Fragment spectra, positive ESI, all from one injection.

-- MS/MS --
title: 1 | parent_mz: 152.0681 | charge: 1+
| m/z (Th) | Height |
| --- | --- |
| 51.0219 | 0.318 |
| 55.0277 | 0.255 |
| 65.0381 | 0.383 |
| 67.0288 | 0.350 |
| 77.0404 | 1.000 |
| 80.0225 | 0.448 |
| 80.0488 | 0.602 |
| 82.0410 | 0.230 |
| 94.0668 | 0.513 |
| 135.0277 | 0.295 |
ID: Tentative composition C6H11NNaO2+. This scan alone may not settle the call. Observed at 0.4 min.

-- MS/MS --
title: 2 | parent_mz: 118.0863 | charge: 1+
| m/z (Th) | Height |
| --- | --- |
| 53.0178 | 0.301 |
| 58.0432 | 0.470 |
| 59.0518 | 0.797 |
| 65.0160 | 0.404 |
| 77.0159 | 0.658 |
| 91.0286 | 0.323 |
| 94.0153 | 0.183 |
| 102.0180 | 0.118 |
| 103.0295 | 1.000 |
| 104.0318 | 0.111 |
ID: Tentative composition C5H12NO2+. This scan alone may not settle the call. Some main peaks are unassigned, so the spectrum may be mixed. Observed at 0.9 min.

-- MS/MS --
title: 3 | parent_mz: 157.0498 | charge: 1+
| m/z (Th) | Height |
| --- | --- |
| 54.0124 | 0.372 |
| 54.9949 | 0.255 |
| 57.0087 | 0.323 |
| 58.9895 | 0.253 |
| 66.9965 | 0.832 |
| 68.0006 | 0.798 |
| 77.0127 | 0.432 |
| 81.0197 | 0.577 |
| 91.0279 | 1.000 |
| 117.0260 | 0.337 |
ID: Tentative composition C7H9O4+. This scan alone may not settle the call. Some main peaks are unassigned, so the spectrum may be mixed. Observed at 1.0 min.

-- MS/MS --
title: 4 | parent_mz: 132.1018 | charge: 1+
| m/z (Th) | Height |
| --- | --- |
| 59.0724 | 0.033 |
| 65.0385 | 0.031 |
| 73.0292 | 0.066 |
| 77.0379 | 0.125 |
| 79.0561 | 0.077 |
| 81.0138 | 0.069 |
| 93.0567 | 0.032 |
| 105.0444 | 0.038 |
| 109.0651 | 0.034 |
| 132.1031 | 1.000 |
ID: Mass differences fit C3H9N to 73.0292. Low-mass fragments fit 73.0292 C3H5O2+. Observed at 0.5 min.

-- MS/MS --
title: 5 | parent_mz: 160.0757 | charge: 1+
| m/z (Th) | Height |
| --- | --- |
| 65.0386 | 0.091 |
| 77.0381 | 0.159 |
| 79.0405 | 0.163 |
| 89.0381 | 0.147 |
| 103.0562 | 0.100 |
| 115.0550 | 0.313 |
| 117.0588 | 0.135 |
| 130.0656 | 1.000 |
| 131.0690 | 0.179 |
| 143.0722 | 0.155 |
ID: [M+H]+ of C10H9NO; best candidate, uncertain: quinolin-4-ylmethanol, OCc1ccnc2ccccc12. Observed at 0.5 min.
Candidates for C10H9NO [M+H]+, with the chance of each: quinolin-4-ylmethanol, OCc1ccnc2ccccc12, p=0.66 | not listed, p=0.34
Assigned peaks: 130.0656: C9H8N+ (loss of CH2O) | 115.0550: C9H7+ (loss of CH3NO) | 89.0381: C7H5+ (loss of C3H5NO) | 77.0381: C6H5+ (loss of C4H5NO) | 65.0386: C5H5+ (loss of C5H5NO)

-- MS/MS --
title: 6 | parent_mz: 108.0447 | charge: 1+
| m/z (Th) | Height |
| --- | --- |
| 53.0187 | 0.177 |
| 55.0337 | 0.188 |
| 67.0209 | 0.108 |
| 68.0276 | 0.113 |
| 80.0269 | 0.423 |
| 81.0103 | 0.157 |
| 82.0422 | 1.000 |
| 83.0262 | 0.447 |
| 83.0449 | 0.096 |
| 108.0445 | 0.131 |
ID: Tentative composition C6H6NO+. This ion alone may not settle the call. Observed at 0.7 min.

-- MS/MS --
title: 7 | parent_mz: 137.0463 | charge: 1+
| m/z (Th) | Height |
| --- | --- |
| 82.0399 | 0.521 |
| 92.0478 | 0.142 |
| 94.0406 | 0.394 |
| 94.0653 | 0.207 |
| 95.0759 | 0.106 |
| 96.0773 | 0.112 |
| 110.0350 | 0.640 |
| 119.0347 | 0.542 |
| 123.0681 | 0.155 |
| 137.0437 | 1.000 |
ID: Mass differences fit H2O to 119.0347, HCN to 110.0350, HNCO to 94.0406. Ranked ion formulas (unconfirmed): C5H5N4O+ (score 0.90, explains 41%). Top candidate: [M+H]+ of C5H4N4O. If C5H5N4O+: fragment formulas: 119.0347 C5H3N4+, 110.0350 C4H4N3O+, 94.0406 C4H4N3+, 82.0399 C3H4N3+. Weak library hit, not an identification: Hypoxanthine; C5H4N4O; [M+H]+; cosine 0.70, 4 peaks. Observed at 0.4 min.

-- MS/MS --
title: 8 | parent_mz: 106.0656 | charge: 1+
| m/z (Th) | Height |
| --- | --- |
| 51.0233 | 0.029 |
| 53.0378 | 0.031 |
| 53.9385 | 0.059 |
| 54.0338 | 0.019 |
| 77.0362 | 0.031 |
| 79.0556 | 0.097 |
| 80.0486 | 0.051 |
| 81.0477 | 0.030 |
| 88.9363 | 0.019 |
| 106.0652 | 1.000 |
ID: The ion is C7H8N+. Observed at 0.5 min.

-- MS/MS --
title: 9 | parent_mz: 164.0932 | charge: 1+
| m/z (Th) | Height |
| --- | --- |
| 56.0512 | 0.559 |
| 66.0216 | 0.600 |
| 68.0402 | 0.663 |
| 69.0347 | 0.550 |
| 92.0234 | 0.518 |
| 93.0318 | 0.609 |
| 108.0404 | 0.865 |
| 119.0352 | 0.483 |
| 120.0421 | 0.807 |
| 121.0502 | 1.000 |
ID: The ion is C7H10N5+. Observed at 0.5 min.

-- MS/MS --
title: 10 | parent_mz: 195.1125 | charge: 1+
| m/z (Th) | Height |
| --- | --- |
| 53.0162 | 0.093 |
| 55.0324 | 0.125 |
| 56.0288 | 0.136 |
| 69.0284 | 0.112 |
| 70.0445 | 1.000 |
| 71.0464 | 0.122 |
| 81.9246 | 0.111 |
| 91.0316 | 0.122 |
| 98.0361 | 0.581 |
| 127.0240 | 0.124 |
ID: Tentative composition C10H15N2O2+. This scan alone may not settle the call. Some main peaks are unassigned, so the spectrum may be mixed. Observed at 0.8 min.

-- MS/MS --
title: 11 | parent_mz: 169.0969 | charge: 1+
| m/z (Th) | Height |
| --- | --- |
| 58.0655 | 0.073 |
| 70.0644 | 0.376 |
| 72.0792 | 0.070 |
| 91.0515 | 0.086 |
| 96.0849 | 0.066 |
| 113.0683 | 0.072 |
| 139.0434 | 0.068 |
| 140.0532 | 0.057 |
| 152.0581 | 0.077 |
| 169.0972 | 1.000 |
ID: Ion C8H13N2O2+, likely [M+H]+ of C8H12N2O2; structure open. Observed at 0.6 min.
Candidates for C8H12N2O2 [M+H]+, with the chance of each: Cyclo(-Ala-Pro), CC1N=C(O)C2CCCN2C1=O, p=0.20 | not listed, p=0.80
Assigned peaks: 169.0972: C8H13N2O2+ precursor | 91.0515: C2H7N2O2+ (loss of C6H6) | 72.0792: C4H10N+ (loss of C4H3NO2) | 70.0644: C4H8N+ (loss of C4H5NO2) | 58.0655: C3H8N+ (loss of C5H5NO2)

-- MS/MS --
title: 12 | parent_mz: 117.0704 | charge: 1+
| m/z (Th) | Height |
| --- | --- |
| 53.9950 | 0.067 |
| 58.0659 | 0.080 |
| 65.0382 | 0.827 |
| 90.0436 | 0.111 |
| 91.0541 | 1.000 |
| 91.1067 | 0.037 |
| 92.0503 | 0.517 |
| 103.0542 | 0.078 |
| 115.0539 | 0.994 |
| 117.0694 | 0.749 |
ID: Tentative composition C9H9+. This scan alone may not settle the call. Observed at 1.2 min.
Assigned peaks: 117.0694: C9H9+ precursor | 103.0542: C8H7+ (loss of CH2) | 91.0541: C7H7+ (loss of C2H2) | 65.0382: C5H5+ (loss of C4H4)

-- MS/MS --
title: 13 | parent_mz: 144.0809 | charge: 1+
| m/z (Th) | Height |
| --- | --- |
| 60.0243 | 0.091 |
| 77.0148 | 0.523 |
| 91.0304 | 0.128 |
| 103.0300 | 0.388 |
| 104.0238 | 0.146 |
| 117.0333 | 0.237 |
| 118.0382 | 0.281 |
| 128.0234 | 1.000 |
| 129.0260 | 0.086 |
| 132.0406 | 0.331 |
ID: Tentative composition C10H10N+. This scan alone may not settle the call. Some main peaks are unassigned, so the spectrum may be mixed. Observed at 0.8 min.

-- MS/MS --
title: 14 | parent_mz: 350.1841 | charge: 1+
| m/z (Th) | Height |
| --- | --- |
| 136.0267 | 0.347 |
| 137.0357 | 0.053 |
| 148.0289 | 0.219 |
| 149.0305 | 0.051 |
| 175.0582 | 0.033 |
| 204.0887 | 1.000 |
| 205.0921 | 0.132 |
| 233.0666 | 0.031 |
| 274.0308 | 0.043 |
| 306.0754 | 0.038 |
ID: Ion C16H24N5O4+, likely [M+H]+ of C16H23N5O4; structure open. This scan alone may not settle the call. Observed at 1.3 min.
Assigned peaks: 137.0357: C6H5N2O2+

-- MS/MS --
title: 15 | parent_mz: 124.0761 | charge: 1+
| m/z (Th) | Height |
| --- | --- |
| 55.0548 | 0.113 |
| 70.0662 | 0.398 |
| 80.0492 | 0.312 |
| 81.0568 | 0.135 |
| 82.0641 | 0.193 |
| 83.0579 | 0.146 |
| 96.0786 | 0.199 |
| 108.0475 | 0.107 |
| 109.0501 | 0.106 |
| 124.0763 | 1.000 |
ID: Ion C7H10NO+, likely [M+H]+ of C7H9NO; structure open. Observed at 0.5 min.
Assigned peaks: 124.0763: C7H10NO+ precursor | 82.0641: C5H8N+ (loss of C2H2O) | 80.0492: C5H6N+ (loss of C2H4O) | 70.0662: C4H8N+ (loss of C3H2O) | 55.0548: C4H7+ (loss of C3H3NO)

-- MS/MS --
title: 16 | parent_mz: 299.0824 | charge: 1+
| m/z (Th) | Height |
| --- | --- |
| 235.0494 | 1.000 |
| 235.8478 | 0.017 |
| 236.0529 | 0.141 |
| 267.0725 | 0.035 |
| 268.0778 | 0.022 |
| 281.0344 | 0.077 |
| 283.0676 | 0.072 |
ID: Ranked ion formulas (unconfirmed): C16H15N2O2S+ (score 0.34, explains 83%). Observed at 1.3 min.

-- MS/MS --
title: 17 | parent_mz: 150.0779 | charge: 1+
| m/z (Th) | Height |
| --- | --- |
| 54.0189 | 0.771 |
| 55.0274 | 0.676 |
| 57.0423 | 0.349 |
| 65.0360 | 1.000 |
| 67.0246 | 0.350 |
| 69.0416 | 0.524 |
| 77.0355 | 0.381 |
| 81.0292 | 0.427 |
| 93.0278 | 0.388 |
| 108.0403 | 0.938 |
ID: The ion is C6H8N5+. This scan alone may not settle the call. Some main peaks are unassigned, so the spectrum may be mixed. Observed at 1.1 min.

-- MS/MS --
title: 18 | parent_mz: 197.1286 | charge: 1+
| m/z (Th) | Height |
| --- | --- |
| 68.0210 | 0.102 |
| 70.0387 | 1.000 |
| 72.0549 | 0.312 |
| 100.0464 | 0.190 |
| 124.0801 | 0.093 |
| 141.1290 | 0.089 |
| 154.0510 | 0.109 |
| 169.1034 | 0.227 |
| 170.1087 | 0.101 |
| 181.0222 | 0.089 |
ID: The ion is C10H17N2O2+. This scan alone may not settle the call. Observed at 0.9 min.

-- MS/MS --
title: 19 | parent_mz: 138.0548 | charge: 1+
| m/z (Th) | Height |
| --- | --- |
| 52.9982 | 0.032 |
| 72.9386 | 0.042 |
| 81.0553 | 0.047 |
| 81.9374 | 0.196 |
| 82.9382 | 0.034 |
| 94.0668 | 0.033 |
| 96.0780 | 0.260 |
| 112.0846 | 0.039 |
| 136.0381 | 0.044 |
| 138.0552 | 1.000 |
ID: The ion is C7H8NO2+. This scan alone may not settle the call. Observed at 0.2 min.

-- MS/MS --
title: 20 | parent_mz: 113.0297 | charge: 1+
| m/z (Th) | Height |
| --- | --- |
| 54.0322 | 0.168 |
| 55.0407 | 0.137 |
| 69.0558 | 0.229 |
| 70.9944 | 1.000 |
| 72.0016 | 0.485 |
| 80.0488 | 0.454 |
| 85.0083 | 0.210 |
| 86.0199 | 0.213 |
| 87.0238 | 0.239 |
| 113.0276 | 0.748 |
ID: Mass differences fit HCN to 86.0199. Low-mass fragments fit 54.0322 C3H4N+. Observed at 0.5 min.

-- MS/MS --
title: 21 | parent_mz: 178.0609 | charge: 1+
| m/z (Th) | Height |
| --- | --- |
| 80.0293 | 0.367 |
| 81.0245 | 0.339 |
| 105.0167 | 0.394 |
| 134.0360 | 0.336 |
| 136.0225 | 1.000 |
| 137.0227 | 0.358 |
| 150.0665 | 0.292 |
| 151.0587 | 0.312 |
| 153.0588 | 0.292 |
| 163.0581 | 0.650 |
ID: Tentative composition C8H8N3O2+. This scan alone may not settle the call. Observed at 0.8 min.

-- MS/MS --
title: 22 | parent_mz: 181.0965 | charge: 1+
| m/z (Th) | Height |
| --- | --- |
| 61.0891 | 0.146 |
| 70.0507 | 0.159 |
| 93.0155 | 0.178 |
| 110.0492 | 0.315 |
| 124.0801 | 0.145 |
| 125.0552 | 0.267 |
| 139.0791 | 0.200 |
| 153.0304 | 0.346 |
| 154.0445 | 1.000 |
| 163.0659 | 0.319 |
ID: The ion is C9H13N2O2+. This scan alone may not settle the call. Observed at 1.1 min.

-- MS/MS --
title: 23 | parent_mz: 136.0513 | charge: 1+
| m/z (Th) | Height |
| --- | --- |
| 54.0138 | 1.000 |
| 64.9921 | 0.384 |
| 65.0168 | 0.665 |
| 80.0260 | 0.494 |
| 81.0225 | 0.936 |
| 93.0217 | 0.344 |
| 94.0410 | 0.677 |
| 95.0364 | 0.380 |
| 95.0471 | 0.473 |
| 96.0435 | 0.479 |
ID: Mass differences fit C2H2O to 94.0410. Observed at 0.8 min.

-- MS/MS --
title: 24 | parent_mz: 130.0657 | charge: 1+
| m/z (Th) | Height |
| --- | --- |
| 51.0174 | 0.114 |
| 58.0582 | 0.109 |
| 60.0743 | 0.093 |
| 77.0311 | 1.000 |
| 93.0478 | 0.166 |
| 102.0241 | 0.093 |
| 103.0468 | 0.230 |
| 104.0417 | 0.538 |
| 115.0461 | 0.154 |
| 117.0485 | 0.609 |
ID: No confident match or formula. Observed at 1.0 min.

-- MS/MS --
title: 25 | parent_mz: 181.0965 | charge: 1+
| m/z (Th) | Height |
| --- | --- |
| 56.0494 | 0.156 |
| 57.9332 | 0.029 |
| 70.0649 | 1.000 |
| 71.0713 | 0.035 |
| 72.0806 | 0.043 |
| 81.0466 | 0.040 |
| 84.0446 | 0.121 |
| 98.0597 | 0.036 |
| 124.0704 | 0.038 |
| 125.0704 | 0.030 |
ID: The ion is C9H13N2O2+. This scan alone may not settle the call. Observed at 0.5 min.
Candidates for C9H12N2O2 [M+H]+, with the chance of each: CC=C1NC(=O)C2CCCN2C1=O, p=0.16 | not listed, p=0.84
Assigned peaks: 84.0446: C4H6NO+ (loss of C5H7NO) | 72.0806: C4H10N+ (loss of C5H3NO2) | 70.0649: C4H8N+ (loss of C5H5NO2) | 56.0494: C3H6N+ (loss of C6H7NO2)

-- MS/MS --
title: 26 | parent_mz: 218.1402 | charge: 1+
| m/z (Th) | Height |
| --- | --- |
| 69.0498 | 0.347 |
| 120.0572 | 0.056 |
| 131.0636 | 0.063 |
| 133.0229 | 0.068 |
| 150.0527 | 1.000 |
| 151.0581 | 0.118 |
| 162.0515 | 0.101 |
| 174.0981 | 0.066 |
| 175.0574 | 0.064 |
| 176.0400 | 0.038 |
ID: Tentative composition C11H16N5+. This scan alone may not settle the call. Some main peaks are unassigned, so the spectrum may be mixed. Observed at 1.1 min.

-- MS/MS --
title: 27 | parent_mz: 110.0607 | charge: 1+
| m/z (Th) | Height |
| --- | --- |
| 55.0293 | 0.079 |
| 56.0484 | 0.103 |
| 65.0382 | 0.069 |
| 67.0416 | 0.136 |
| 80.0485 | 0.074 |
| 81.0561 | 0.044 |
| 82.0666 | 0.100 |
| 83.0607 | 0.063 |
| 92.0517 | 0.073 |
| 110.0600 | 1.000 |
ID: Ion C6H8NO+, likely [M+H]+ of C6H7NO; structure open. Class: Pyridines and derivatives. This scan alone may not settle the call. Observed at 0.4 min.
Candidates for C6H7NO [M+H]+, with the chance of each: 6-Methyl-3-hydroxypyridine, Cc1ccc(O)cn1, p=0.32 | 3-Hydroxy-2-methylpyridine, Cc1ncccc1O, p=0.05 | not listed, p=0.63
Assigned peaks: 110.0600: C6H8NO+ precursor | 80.0485: C5H6N+ (loss of CH2O) | 65.0382: C5H5+ (loss of CH3NO) | 56.0484: C3H6N+ (loss of C3H2O)

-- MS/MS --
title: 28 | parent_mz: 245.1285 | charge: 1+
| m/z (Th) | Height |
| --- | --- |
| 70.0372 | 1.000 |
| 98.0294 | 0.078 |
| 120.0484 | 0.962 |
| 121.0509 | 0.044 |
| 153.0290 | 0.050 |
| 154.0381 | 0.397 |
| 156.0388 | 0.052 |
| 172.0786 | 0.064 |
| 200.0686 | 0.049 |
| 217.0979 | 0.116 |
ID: Tentative composition C14H17N2O2+. This scan alone may not settle the call. Some main peaks are unassigned, so the spectrum may be mixed. Observed at 1.3 min.

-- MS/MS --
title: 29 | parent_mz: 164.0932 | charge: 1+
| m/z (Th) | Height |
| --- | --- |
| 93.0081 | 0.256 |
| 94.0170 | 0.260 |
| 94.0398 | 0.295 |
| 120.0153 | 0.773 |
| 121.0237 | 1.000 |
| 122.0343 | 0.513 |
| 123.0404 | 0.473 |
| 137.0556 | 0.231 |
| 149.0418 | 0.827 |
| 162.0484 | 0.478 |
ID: Tentative composition C7H10N5+. This scan alone may not settle the call. Observed at 0.9 min.

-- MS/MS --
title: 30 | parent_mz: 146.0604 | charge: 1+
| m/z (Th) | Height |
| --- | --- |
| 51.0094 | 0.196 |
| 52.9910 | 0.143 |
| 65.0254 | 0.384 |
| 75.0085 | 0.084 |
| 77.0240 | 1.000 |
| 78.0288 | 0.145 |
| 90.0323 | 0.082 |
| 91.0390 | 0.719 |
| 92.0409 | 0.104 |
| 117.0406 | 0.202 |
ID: Tentative composition C9H8NO+. This scan alone may not settle the call. Some main peaks are unassigned, so the spectrum may be mixed. Observed at 1.1 min.

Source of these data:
Organism or sample type: Antarctic bacteria
Mass spectrometer: Agilent QTOF
Treatment: sodium nitroprusside (SNP)
Medium: YES
Title: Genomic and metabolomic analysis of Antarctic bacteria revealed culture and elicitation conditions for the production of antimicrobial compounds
